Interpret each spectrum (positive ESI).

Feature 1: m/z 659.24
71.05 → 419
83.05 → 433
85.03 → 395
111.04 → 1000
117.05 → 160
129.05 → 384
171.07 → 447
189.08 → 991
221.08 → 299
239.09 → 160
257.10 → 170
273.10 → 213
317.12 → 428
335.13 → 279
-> Tentative composition C26H43O19+. Confidence 0.60. RT = 3.0 min

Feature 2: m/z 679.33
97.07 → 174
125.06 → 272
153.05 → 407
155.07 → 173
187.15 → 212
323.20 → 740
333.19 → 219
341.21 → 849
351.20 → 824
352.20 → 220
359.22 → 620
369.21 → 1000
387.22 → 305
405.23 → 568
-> Tentative composition C35H51O13+. Class: Steroids and steroid derivatives. Confidence 0.60. RT = 2.5 min

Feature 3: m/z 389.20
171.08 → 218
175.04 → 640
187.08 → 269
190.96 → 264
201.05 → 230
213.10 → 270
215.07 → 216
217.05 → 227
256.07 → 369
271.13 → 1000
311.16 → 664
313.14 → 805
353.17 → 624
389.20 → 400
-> Tentative composition C22H29O6+. Confidence 0.58. RT = 3.4 min

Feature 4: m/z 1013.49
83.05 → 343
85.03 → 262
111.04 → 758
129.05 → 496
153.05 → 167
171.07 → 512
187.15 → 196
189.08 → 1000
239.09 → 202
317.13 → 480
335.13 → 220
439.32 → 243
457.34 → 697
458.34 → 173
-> Likely formula C50H76O21 ([M+H]+, ion C50H77O21+). Confidence 0.82. RT = 3.0 min

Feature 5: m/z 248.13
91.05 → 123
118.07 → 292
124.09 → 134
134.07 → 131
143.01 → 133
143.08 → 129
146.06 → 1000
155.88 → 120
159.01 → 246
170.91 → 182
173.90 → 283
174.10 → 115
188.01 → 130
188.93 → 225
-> Tentative composition C14H18NO3+. RT = 2.9 min

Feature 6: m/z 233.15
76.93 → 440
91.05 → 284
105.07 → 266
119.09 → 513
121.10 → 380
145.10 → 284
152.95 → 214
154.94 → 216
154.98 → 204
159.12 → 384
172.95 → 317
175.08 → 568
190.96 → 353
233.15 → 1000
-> Tentative composition C15H21O2+. RT = 2.8 min

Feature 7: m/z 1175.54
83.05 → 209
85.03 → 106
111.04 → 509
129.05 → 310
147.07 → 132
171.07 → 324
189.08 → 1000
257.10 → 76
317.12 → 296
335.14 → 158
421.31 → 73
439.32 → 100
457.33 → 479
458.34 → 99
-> Tentative composition C56H87O26+. Confidence 0.83. RT = 2.9 min

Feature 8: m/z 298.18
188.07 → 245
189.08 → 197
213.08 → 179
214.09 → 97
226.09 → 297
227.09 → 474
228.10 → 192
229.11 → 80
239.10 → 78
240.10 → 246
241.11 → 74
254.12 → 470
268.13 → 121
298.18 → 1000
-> Likely formula C19H23NO2 ([M+H]+, ion C19H24NO2+). Confidence 0.72. RT = 3.1 min.
Structure candidates for C19H23NO2 [M+H]+, most likely first: 0.05 CCCc1c(C)c2cc3c4c(c2oc1=O)CCCN4CCC3 | 0.05 1-butyl-4-ethyl-2-(6-methoxy-1-benzofuran-2-yl)pyrrole, CCCCn1cc(CC)cc1-c1cc2ccc(OC)cc2o1 | 0.04 5,5-dimethyl-8-pentylchromeno[4,3-c]pyridin-10-ol, CCCCCc1cc(O)c2c(c1)OC(C)(C)c1ccncc1-2 | 0.86 other

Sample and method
Mass spectrometer: Maxis II HD Bruker q-TOF
Run type: standard
Dataset: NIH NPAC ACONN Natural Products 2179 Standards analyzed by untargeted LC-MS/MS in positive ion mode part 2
